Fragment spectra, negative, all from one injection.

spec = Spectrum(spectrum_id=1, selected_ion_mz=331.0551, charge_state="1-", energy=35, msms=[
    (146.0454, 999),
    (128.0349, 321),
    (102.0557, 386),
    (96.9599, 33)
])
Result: Ion formula probably C8H16N2O10P-. Another ion of the same compound would help confirm this. Confidence 0.68. RT 6.1 min.
Assigned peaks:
- 146.0454 C5H8NO4-
- 128.0349 C5H6NO3-
- 102.0557 C4H8NO2-

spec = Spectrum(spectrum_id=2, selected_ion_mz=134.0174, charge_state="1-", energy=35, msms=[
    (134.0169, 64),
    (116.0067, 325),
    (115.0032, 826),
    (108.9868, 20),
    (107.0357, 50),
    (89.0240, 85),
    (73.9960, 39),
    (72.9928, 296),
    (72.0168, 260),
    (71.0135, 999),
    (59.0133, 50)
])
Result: Likely Malic acid, O=C(O)CC(O)C(=O)O (C4H6O5, [M-H]-). The selected precursor is its M+1 isotope peak. Confidence 0.77. RT 6.1 min.

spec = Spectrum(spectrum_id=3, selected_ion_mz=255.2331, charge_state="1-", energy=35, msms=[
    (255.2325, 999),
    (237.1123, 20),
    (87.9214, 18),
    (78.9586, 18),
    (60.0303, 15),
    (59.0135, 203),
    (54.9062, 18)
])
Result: Ion formula probably C16H31O2-. Confidence 0.85. RT 6.1 min.
Assigned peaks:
- 255.2325 C16H31O2- (precursor)
- 59.0135 C2H3O2-
Possible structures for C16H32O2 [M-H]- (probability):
- tetradecan-2-yl acetate, CCCCCCCCCCCCC(C)OC(C)=O: 10%
- tetradecan-6-yl acetate, CCCCCCCCC(CCCCC)OC(C)=O: 6%
- Tetradecyl acetate, CCCCCCCCCCCCCCOC(C)=O: 6%
- tetradecan-7-yl acetate, CCCCCCCC(CCCCCC)OC(C)=O: 6%
- tetradecan-4-yl acetate, CCCCCCCCCCC(CCC)OC(C)=O: 5%
- other: 67%

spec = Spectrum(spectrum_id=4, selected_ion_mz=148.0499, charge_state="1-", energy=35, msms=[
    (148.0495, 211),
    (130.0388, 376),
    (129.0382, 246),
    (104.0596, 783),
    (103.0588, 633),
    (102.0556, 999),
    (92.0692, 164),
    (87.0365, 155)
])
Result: Mass differences fit H2O to 130.0388, CO2 to 104.0596. Formula: undetermined. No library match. RT 6.1 min.

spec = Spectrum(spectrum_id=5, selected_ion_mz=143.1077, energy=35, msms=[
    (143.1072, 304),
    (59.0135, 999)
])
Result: Ion C8H15O2-, likely [M-H]- of C8H16O2; structure open. Confidence 0.87. RT 6.1 min.
Assigned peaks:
- 143.1072 C8H15O2- (precursor)
- 59.0135 C2H3O2- (C6H12 lost)
Possible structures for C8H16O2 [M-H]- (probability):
- Hexyl acetate, CCCCCCOC(C)=O: 25%
- other: 75%

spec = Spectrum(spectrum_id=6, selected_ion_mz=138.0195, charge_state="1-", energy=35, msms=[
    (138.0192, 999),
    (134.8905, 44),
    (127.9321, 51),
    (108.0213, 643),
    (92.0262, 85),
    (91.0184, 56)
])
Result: Ion C6H4NO3-, likely [M-H]- of C6H5NO3; structure open. RT 6.2 min.

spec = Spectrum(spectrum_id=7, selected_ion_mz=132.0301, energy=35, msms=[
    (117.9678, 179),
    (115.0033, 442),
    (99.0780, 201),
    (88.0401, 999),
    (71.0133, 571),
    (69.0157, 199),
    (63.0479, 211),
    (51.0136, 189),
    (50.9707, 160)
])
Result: Mass differences fit NH3 to 115.0033, CO2 to 88.0401. Formula: undetermined. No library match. RT 6.2 min.

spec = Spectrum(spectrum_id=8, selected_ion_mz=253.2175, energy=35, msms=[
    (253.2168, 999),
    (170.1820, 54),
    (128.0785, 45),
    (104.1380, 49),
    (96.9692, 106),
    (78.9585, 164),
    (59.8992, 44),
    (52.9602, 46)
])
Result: Ion formula probably C16H29O2-. RT 6.2 min.

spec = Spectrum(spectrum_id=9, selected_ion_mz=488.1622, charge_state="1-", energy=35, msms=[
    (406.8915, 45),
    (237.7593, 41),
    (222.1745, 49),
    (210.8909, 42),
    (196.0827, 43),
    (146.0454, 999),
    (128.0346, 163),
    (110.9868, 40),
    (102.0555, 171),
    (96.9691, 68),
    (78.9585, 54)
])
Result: Formula: undetermined. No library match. RT 6.2 min.

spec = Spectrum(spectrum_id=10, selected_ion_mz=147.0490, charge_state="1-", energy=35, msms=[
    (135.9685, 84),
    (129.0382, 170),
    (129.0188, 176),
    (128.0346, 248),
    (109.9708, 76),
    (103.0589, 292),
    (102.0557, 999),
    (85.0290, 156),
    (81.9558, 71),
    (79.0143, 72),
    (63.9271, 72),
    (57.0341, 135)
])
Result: Ion C5H8NO4-, likely [M-H]- of C5H9NO4; structure open. The selected precursor is its M+1 isotope peak. Confidence 0.91. RT 6.2 min.

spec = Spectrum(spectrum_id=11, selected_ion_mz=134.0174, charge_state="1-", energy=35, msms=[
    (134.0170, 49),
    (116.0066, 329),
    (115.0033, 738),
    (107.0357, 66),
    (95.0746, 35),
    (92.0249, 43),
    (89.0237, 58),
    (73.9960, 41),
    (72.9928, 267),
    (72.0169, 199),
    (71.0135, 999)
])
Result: Likely Malic acid, O=C(O)CC(O)C(=O)O (C4H6O5, [M-H]-). The selected precursor is its M+1 isotope peak. Confidence 0.77. RT 6.2 min.

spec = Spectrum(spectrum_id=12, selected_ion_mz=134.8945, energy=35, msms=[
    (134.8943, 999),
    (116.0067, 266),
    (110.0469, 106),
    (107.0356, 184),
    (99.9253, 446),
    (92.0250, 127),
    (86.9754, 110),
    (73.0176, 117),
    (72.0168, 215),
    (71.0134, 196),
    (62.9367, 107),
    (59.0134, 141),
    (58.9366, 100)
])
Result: Likely inorganic or metal-containing ion. A better scan would help confirm this. Confidence 0.77. RT 6.2 min.

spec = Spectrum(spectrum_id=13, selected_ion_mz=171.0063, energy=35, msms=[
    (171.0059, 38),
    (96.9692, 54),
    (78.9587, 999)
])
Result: [M-H]- of C3H9O6P; best candidate, uncertain: Glycerol 3-phosphate, O=P(O)(O)OCC(O)CO. Confidence 0.53. RT 6.2 min.
Assigned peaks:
- 171.0059 C3H8O6P- (precursor)
- 96.9692 H2O4P- (C3H6O2 lost)
- 78.9587 O3P- (C3H8O3 lost)
Possible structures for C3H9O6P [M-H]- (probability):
- Glycerol 3-phosphate, O=P(O)(O)OCC(O)CO: 53%
- Glycerol 2-phosphate, O=P(O)(O)OC(CO)CO: 23%
- other: 24%

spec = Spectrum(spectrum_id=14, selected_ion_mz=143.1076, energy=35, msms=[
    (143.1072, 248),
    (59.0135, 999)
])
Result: Ion C8H15O2-, likely [M-H]- of C8H16O2; structure open. Confidence 0.75. RT 6.2 min.
Assigned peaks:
- 143.1072 C8H15O2- (precursor)
- 59.0135 C2H3O2- (C6H12 lost)
Possible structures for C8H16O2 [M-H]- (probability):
- Hexyl acetate, CCCCCCOC(C)=O: 25%
- other: 75%

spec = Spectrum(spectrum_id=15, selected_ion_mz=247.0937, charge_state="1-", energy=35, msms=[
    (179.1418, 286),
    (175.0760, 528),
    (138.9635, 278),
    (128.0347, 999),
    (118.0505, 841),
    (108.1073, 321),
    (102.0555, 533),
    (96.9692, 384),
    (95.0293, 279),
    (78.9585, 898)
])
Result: Composition C9H15N2O6-; not identified further. A better scan would help confirm this. RT 6.2 min.

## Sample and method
Source: Vibrio cholerae
Acquired on: Thermo Fusion Orbitrap
Material: bacterial cells
Method: hilic neg
Strain: N16961 background
Run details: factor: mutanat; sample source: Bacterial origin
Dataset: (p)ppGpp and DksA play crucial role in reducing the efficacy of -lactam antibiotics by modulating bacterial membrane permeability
